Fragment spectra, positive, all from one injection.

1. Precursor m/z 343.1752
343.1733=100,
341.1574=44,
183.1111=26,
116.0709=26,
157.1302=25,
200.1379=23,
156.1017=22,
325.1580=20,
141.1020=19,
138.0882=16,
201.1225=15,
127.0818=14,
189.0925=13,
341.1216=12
Low-mass fragments fit 116.0709 C5H10NO2+. RT 121 s.

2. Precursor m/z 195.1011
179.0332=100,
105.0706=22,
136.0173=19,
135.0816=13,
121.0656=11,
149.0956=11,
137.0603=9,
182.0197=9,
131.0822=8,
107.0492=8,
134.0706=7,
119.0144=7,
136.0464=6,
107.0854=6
Ion formula C11H15O3+; adduct and structure open. Some main peaks are unassigned, so the spectrum may be mixed. RT 122 s.

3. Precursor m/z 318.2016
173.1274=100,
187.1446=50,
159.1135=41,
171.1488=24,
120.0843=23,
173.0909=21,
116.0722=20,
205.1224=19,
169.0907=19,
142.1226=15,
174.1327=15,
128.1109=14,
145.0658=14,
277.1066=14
Low-mass fragments fit 142.1226 C8H16NO+. RT 128 s.

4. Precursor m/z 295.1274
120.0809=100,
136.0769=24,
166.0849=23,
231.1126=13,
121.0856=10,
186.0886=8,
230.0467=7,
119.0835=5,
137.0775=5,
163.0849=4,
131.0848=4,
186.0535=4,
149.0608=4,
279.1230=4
Tentative composition C14H19N2O5+. Estimated probability 0.69. RT 66 s.
Candidates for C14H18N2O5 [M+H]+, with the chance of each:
- 0.34 Glutamylphenylalanine, NC(CCC(=O)NC(Cc1ccccc1)C(=O)O)C(=O)O
- 0.03 CC(=O)NC(CO)C(=O)NC(Cc1ccccc1)C(=O)O
- 0.63 not listed
Assigned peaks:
- 120.0809 C8H10N+ (loss of C6H9NO5)
- 131.0848 C10H11+ (loss of C4H8N2O5)
- 231.1126 C13H15N2O2+ (loss of CH2O2 + H2O)

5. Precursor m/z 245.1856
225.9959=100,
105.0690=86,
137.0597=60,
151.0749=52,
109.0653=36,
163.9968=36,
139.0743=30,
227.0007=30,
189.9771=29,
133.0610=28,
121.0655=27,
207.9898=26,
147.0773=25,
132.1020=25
Tentative composition C12H25N2O3+. The call may need more than this one scan. Some main peaks are unassigned, so the spectrum may be mixed. RT 137 s.

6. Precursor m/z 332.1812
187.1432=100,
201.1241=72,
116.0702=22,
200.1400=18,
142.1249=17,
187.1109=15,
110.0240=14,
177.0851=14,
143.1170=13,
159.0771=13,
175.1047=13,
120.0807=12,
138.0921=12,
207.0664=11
Losses from the precursor: C5H8O4 to 200.1400. Low-mass fragments fit 138.0921 C8H12NO+, 120.0807 C8H10N+, 116.0702 C5H10NO2+, 110.0240 C5H4NO2+. Tentative formulas, best first: C14H26N3O6+, score 0.28. RT 107 s.

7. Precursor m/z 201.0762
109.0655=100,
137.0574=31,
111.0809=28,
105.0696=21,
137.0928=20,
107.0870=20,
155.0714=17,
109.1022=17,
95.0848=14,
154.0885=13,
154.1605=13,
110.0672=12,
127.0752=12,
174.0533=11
Tentative composition C9H13O5+. Estimated probability 0.60. RT 91 s.
Assigned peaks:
- 95.0848 C7H11+ (loss of C2H2O5)
- 105.0696 C8H9+ (loss of CH4O5)
- 109.0655 C7H9O+ (loss of C2H4O4)
- 111.0809 C7H11O+ (loss of C2H2O4)
- 127.0752 C7H11O2+ (loss of C2H2O3)

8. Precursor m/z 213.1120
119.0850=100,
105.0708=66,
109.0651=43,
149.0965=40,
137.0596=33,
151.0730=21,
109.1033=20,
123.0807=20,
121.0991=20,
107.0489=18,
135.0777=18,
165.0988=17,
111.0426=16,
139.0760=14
Ion formula C11H17O4+; adduct and structure open. RT 66 s.

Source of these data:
Source: Atta texana
Instrument: maXis
Study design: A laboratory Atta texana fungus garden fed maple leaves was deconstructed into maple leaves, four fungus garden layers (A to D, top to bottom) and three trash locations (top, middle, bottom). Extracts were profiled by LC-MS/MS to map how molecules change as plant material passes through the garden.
Extract: dichloromethane-methanol (2:1)
Method: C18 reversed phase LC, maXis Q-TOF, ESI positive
Material: fungus garden
Setting: fungus garden layer A
Dataset: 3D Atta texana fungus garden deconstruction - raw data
